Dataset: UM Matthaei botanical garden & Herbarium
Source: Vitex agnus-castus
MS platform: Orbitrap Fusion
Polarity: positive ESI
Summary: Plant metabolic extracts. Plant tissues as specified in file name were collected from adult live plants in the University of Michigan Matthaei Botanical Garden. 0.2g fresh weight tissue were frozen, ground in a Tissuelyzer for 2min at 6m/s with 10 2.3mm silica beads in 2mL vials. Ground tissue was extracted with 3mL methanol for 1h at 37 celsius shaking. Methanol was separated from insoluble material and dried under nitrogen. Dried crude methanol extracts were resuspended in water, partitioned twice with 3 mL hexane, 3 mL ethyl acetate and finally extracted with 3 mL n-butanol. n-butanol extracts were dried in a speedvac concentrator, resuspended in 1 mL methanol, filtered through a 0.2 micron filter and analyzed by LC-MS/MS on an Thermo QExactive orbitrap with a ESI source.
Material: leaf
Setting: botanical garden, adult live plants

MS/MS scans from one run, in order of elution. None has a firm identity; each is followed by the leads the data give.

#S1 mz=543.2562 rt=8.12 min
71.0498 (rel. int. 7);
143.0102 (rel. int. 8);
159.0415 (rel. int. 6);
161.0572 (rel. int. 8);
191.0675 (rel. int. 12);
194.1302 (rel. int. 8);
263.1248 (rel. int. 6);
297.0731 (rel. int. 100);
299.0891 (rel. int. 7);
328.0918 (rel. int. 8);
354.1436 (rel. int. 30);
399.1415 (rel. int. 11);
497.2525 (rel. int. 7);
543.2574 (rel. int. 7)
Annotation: Tentative composition C28H40NaO9+. Estimated probability 0.63.
Peaks:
  71.0498 = C4H7O+
  143.0102 = C7H4NaO2+
  159.0415 = C8H8NaO2+
  161.0572 = C8H10NaO2+
  191.0675 = C9H12NaO3+
  263.1248 = C13H20NaO4+
  297.0731 = C15H14NaO5+
  299.0891 = C15H16NaO5+
  354.1436 = C19H23NaO5+•
  399.1415 = C20H24NaO7+
  497.2525 = C27H38NaO7+ loss of CH2O2
  543.2574 = C28H40NaO9+ precursor

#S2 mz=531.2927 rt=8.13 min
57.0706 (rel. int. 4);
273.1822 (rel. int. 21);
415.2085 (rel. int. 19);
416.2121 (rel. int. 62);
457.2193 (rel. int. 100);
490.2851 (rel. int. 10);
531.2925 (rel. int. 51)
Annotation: Tentatively C=CC1(C)CC(=O)C2(O)C(C)(O1)C(OC(C)=O)C(OC(=O)CCC(C)C)C1C(C)(C)CCC(O)C12C (C28H44O8, [M+Na]+). Estimated probability 0.61.
Chance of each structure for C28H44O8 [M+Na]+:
  0.61 C=CC1(C)CC(=O)C2(O)C(C)(O1)C(OC(C)=O)C(OC(=O)CCC(C)C)C1C(C)(C)CCC(O)C12C
  0.39 none of these
Peaks:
  273.1822 = C16H26NaO2+
  415.2085 = C22H32NaO6+
  457.2193 = C24H34NaO7+ loss of C4H10O
  531.2925 = C28H44NaO8+ precursor

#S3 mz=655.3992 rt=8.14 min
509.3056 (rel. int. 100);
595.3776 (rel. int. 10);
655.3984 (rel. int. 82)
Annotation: Tentative composition C40H56NaO6+. Another ion of the same compound would help confirm this. Estimated probability 0.53.
Peaks:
  509.3056 = C33H42NaO3+
  655.3984 = C40H56NaO6+ precursor
